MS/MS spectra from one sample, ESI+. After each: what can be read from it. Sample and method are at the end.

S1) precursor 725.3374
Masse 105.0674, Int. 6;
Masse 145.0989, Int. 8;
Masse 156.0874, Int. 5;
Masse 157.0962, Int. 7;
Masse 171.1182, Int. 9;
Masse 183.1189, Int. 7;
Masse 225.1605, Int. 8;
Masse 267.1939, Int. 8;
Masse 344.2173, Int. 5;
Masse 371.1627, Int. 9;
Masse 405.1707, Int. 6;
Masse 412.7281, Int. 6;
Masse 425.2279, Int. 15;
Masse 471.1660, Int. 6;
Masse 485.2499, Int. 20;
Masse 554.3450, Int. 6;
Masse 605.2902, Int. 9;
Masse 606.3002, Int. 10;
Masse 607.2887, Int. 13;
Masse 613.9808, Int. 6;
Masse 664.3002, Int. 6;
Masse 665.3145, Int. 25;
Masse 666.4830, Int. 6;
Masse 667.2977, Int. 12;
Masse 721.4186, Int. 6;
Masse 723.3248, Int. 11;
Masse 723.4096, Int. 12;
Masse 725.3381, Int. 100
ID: Best ion formula, uncertain: C34H54NaO15+. This scan alone may not settle the call. Confidence 0.80. Observed at 5.5 min.
Fragment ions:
  725.3381 = C34H54NaO15+ precursor
  605.2902 = C30H46NaO11+
  485.2499 = C26H38NaO7+
  471.1660 = C16H32NaO14+
  425.2279 = C24H34NaO5+
  405.1707 = C16H30NaO10+

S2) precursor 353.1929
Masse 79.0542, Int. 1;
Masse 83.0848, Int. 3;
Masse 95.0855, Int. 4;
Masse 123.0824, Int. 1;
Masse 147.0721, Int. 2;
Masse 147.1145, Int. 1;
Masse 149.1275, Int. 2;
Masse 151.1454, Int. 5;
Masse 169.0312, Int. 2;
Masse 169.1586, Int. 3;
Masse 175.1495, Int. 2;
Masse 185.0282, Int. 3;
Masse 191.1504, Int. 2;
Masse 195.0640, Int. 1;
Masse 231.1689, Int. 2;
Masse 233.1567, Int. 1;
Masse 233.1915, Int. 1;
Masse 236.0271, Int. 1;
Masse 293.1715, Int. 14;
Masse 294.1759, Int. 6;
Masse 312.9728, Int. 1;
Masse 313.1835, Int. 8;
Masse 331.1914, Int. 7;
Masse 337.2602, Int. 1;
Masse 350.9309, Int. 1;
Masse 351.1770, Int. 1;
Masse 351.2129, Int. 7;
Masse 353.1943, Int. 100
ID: Best ion formula, uncertain: C17H30NaO6+. Observed at 5.5 min.

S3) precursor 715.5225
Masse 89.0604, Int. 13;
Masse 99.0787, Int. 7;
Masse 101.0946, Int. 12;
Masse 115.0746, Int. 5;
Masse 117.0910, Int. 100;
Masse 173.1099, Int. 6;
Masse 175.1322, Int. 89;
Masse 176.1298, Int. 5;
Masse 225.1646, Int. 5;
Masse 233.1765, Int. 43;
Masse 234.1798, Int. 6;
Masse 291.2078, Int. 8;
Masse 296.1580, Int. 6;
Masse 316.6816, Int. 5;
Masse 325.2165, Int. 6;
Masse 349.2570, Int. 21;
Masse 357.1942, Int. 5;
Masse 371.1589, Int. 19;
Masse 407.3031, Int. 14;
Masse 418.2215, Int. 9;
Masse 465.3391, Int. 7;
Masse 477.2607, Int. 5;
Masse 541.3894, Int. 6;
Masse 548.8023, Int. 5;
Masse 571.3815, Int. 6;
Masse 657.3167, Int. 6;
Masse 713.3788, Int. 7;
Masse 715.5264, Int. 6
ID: Tentatively PPG (12), CC(O)COC(C)COC(C)COC(C)COC(C)COC(C)COC(C)COC(C)COC(C)COC(C)COC(C)COC(C)CO or a related isomer (C36H74O13, [M+H]+). This scan alone may not settle the call. Confidence 0.51. Observed at 5.5 min.
Fragment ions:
  715.5264 = C36H75O13+ precursor
  465.3391 = C24H49O8+
  349.2570 = C18H37O6+
  325.2165 = C22H29O2+
  225.1646 = C17H21+
  175.1322 = C9H19O3+
  117.0910 = C6H13O2+
  115.0746 = C6H11O2+
  89.0604 = C4H9O2+
Ranked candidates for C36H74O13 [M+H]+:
  PPG (12), CC(O)COC(C)COC(C)COC(C)COC(C)COC(C)COC(C)COC(C)COC(C)COC(C)COC(C)COC(C)CO: 0.31
  OCCCOCCCOCCCOCCCOCCCOCCCOCCCOCCCOCCCOCCCOCCCOCCCO: 0.06
  COCCOCCCOCCCOCCCOCCCOCCCOCCCOCCCOCCCOCCCOCCCOCCCO: 0.04
  none of these: 0.59

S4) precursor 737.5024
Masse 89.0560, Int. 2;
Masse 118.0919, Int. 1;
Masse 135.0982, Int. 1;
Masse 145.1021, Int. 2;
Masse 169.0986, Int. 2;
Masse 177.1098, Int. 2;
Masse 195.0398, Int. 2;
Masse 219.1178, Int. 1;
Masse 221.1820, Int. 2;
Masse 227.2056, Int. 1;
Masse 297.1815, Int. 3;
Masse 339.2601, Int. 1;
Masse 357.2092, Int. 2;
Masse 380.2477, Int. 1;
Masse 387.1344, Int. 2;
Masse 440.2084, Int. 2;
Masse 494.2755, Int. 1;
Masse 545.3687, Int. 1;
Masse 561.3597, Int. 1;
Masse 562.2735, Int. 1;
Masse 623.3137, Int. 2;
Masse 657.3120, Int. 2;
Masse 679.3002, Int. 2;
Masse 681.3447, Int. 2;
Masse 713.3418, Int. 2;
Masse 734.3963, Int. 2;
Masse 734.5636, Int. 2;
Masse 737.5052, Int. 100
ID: Best ion formula, uncertain: C36H74NaO13+. This ion alone may not settle the call. Observed at 5.5 min.

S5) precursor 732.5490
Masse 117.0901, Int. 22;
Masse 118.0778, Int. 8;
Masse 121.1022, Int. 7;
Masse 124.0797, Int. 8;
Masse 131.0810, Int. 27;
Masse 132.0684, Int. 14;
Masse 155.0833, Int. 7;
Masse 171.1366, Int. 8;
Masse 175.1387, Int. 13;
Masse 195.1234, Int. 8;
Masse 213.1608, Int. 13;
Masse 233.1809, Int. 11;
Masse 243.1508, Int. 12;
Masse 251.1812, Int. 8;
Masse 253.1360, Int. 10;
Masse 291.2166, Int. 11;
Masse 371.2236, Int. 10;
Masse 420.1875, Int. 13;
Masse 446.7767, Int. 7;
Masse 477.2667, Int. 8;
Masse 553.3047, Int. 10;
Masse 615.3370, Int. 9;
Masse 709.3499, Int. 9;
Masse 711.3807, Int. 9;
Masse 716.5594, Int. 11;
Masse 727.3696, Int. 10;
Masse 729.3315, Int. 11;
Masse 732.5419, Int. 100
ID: Best ion formula, uncertain: C36H78NO13+. This scan alone may not settle the call. Observed at 5.5 min.

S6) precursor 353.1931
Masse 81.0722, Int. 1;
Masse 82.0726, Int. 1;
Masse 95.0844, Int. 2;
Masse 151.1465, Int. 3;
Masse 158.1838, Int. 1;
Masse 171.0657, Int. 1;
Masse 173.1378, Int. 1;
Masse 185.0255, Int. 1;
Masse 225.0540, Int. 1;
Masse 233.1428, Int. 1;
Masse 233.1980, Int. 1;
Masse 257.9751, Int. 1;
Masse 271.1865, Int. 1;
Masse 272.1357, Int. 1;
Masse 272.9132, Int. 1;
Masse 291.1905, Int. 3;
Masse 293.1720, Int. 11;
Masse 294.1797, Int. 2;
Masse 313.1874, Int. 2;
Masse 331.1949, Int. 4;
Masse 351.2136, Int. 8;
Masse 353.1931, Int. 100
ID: Composition C17H30NaO6+; not identified further. This scan alone may not settle the call. Observed at 5.5 min.

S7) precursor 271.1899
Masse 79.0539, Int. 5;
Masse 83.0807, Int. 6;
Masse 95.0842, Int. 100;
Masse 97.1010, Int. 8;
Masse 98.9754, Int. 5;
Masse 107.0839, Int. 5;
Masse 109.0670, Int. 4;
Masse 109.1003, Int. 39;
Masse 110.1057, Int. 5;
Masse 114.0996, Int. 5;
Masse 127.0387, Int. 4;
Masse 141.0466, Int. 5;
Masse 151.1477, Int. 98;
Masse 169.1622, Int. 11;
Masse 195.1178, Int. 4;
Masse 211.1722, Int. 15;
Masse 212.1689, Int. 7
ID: Ion C15H27O4+, likely [M+H]+ of C15H26O4; structure open. This scan alone may not settle the call. Confidence 0.84. Observed at 5.5 min.
Fragment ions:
  151.1477 = C11H19+
  127.0387 = C6H7O3+
  109.1003 = C8H13+
  97.1010 = C7H13+
  79.0539 = C6H7+

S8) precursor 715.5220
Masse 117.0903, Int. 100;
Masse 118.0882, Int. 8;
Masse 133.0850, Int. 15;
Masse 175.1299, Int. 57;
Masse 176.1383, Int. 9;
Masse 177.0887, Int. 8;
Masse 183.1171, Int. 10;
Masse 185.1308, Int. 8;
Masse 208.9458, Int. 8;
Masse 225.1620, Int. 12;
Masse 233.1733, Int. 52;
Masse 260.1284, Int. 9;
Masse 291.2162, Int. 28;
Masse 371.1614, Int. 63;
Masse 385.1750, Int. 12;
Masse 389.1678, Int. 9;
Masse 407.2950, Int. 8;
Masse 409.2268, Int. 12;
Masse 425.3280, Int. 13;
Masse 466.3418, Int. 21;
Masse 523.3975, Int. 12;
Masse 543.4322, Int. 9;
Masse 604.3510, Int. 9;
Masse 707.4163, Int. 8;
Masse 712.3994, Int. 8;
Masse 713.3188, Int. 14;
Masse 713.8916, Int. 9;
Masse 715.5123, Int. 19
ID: Best ion formula, uncertain: C36H75O13+. Confidence 0.59. Observed at 5.5 min.
Fragment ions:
  715.5123 = C36H75O13+ precursor
  291.2162 = C15H31O5+
  233.1733 = C12H25O4+
  225.1620 = C17H21+
  183.1171 = C14H15+
  133.0850 = C6H13O3+
  117.0903 = C6H13O2+
Ranked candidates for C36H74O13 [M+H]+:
  PPG (12), CC(O)COC(C)COC(C)COC(C)COC(C)COC(C)COC(C)COC(C)COC(C)COC(C)COC(C)COC(C)CO: 0.30
  OCCCOCCCOCCCOCCCOCCCOCCCOCCCOCCCOCCCOCCCOCCCOCCCO: 0.07
  COCCOCCCOCCCOCCCOCCCOCCCOCCCOCCCOCCCOCCCOCCCOCCCO: 0.05
  none of these: 0.58

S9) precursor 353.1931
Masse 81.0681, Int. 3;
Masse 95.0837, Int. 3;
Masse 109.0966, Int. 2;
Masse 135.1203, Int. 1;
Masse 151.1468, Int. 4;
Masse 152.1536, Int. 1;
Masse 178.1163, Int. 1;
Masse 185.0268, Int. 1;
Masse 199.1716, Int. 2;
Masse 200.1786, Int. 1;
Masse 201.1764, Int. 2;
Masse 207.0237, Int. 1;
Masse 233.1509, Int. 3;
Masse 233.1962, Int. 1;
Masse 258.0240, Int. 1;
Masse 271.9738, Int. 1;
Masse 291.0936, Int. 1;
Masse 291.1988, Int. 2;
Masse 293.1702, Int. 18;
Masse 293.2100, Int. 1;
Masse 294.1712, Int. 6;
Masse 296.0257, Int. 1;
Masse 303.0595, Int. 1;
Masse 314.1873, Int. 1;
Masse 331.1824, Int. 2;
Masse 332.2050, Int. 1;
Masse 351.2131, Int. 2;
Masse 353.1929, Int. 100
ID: Best ion formula, uncertain: C17H30NaO6+. This scan alone may not settle the call. Confidence 0.87. Observed at 5.6 min.
Fragment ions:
  353.1929 = C17H30NaO6+ precursor
  293.1702 = C15H26NaO4+ (loss of C2H4O2)
  233.1509 = C13H22NaO2+
  151.1468 = C11H19+

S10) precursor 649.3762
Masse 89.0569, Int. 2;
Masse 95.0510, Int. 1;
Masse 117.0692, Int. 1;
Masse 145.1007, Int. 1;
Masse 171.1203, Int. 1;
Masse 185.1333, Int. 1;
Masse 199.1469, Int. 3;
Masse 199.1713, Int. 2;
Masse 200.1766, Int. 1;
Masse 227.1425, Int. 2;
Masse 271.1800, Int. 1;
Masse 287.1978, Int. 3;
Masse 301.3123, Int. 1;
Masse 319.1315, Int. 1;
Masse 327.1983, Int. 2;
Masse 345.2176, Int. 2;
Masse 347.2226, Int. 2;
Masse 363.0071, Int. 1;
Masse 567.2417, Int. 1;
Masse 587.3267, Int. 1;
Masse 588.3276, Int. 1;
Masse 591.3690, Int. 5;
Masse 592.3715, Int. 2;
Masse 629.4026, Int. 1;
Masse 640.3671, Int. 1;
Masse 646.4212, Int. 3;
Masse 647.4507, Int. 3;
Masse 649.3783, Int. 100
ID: Best ion formula, uncertain: C30H58NaO13+. This scan alone may not settle the call. Observed at 5.6 min.

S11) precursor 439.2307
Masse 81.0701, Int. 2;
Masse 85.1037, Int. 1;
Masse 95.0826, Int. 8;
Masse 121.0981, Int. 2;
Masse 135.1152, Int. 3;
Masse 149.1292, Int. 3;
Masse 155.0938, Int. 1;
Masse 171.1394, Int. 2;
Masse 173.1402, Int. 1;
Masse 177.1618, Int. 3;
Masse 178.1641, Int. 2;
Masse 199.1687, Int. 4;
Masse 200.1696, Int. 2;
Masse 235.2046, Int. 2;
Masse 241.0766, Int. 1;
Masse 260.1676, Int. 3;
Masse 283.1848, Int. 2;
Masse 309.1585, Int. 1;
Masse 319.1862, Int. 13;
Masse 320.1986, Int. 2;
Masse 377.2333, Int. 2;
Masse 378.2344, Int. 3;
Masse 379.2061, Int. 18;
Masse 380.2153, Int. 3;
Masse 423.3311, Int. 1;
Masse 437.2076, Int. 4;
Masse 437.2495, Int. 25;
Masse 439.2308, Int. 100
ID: Ion C21H36NaO8+, likely [M+Na]+ of C21H36O8; structure open. Class: Carboxylic acids and derivatives. Confidence 0.92. Observed at 5.7 min.
Fragment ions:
  439.2308 = C21H36NaO8+ precursor
  379.2061 = C19H32NaO6+ (loss of C2H4O2)
  319.1862 = C17H28NaO4+
  235.2046 = C16H27O+
  199.1687 = C12H23O2+
  81.0701 = C6H9+

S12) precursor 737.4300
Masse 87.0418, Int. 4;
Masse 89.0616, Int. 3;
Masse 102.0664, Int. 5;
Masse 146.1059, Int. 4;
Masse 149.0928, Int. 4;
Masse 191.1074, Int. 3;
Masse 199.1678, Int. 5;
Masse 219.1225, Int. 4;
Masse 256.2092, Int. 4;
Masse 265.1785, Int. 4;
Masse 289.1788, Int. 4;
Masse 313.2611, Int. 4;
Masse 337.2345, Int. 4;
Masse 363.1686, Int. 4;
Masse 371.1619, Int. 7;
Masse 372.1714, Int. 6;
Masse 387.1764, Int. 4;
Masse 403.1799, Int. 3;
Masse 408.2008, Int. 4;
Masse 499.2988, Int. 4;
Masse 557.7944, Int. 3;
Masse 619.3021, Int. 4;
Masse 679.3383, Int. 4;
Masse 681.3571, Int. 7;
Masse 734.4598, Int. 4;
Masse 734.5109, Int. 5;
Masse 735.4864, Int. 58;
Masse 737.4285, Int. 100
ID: Composition C34H66NaO15+; not identified further. This ion alone may not settle the call. Observed at 5.7 min.

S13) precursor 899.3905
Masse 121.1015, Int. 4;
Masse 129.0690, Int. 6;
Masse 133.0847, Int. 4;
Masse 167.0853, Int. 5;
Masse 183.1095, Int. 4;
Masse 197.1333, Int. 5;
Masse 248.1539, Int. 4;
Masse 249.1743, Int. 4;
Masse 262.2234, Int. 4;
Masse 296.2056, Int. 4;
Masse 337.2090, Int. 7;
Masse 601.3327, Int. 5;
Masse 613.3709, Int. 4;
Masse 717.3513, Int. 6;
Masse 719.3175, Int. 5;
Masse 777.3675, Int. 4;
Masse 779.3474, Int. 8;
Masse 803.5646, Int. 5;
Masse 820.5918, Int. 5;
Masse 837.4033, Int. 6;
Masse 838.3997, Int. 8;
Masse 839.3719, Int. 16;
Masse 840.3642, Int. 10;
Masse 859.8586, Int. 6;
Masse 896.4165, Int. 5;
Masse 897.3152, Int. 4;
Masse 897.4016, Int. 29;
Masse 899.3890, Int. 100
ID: Best ion formula, uncertain: C41H64NaO20+. This scan alone may not settle the call. Observed at 5.7 min.

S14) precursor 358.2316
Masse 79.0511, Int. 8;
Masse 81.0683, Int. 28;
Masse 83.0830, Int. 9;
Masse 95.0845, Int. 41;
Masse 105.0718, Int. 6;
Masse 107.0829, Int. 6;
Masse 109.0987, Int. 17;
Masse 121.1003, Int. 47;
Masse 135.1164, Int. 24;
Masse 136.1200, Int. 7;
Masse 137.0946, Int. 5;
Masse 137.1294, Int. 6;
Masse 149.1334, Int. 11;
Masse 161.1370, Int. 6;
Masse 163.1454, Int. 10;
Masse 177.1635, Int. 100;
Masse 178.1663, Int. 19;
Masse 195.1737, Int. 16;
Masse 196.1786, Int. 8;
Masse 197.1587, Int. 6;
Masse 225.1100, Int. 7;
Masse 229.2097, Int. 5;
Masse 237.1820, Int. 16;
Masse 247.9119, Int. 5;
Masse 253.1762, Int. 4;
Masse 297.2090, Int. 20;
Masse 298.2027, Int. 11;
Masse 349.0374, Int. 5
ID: Small ions: 135.1164 C10H15+, 121.1003 C9H13+. Observed at 5.7 min.

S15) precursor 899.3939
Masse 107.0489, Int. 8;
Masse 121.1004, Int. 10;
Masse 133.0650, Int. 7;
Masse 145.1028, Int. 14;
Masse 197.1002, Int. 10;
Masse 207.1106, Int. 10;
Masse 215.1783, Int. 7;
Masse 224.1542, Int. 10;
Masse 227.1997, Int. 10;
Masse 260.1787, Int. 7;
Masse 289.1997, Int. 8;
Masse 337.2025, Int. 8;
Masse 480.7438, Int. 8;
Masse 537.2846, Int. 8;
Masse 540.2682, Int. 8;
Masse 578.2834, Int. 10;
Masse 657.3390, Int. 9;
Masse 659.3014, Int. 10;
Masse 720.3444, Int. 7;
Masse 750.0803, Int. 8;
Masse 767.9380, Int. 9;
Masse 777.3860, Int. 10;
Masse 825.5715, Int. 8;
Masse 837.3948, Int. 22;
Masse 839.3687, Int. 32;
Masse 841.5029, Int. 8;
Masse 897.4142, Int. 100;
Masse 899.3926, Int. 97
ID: Best ion formula, uncertain: C41H64NaO20+. This scan alone may not settle the call. Observed at 5.7 min.

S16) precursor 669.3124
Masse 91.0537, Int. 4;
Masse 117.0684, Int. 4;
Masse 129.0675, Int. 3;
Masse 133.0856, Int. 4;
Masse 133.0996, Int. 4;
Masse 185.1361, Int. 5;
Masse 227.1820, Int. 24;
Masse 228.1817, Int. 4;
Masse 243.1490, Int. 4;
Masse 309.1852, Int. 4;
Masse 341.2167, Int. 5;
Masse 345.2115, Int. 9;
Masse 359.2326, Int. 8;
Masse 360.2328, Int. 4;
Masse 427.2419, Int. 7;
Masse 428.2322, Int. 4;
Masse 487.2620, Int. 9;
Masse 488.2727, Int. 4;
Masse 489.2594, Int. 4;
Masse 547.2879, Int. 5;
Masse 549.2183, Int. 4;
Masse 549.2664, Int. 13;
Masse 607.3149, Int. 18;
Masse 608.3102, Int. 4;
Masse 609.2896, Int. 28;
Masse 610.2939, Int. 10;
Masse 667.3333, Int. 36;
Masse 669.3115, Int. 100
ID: Best ion formula, uncertain: C31H50NaO14+. This scan alone may not settle the call. Observed at 5.7 min.

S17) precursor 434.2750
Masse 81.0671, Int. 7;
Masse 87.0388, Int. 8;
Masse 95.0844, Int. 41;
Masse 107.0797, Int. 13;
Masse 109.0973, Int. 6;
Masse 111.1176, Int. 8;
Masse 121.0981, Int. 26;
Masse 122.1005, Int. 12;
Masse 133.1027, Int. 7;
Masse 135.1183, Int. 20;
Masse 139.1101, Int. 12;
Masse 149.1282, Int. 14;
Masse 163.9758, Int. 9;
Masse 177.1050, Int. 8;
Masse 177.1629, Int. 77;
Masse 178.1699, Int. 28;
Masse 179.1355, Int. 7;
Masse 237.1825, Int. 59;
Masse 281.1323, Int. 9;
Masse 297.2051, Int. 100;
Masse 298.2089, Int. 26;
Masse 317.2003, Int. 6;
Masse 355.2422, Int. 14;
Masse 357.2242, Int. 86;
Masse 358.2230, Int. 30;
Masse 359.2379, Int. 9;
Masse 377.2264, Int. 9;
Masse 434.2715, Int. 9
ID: Best ion formula, uncertain: C21H40NO8+. This scan alone may not settle the call. Confidence 0.81. Observed at 5.7 min.
Fragment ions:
  434.2715 = C21H40NO8+ precursor
  358.2230 = C18H32NO6+ (loss of C3H8O2)
  357.2242 = C19H33O6+ (loss of C2H7NO2)
  297.2051 = C17H29O4+
  177.1629 = C13H21+
  111.1176 = C8H15+
  95.0844 = C7H11+

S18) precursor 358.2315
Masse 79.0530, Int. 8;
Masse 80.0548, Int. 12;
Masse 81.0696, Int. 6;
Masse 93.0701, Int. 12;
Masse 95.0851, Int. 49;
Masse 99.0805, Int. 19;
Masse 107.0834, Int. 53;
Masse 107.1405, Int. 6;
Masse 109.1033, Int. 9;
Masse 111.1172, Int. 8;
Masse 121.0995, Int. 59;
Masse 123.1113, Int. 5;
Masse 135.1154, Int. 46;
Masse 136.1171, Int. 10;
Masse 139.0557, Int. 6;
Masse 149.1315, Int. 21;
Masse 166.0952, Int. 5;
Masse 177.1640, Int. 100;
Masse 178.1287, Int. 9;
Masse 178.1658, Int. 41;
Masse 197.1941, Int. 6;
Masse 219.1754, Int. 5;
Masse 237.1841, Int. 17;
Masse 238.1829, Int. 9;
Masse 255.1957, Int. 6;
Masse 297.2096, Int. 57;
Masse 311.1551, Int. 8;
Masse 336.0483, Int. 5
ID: Small ions: 149.1315 C11H17+, 111.1172 C8H15+, 99.0805 C6H11O+, 95.0851 C7H11+, 93.0701 C7H9+, 81.0696 C6H9+. Observed at 5.7 min.

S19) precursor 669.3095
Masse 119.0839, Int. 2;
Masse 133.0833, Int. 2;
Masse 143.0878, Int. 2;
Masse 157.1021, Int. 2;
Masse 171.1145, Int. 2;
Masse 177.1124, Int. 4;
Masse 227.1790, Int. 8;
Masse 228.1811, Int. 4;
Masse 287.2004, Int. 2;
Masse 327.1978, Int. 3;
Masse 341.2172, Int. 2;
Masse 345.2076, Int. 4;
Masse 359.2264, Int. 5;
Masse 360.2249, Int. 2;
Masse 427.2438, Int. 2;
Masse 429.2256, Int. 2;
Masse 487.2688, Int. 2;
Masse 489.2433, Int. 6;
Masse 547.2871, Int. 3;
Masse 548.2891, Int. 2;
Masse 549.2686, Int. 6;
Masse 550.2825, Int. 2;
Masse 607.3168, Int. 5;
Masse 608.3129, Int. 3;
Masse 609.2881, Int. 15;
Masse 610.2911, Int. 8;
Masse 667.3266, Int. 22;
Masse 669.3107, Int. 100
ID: Best ion formula, uncertain: C31H50NaO14+. Confidence 0.71. Observed at 5.7 min.
Fragment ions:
  669.3107 = C31H50NaO14+ precursor
  610.2911 = C29H47NaO12+•
  608.3129 = C30H49NaO11+•
  489.2433 = C25H38NaO8+
  429.2256 = C23H34NaO6+
  427.2438 = C24H36NaO5+
  345.2076 = C21H29O4+
  341.2172 = C15H33O8+
  287.2004 = C19H27O2+
  227.1790 = C17H23+

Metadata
Organism: Homo sapiens
Acquired on: maXis
Study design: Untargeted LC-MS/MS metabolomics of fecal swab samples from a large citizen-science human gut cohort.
Material: feces
Extract: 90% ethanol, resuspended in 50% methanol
Clinical group: healthy
Project: AmericanGut3K dataset
Keywords: Fecal
MassIVE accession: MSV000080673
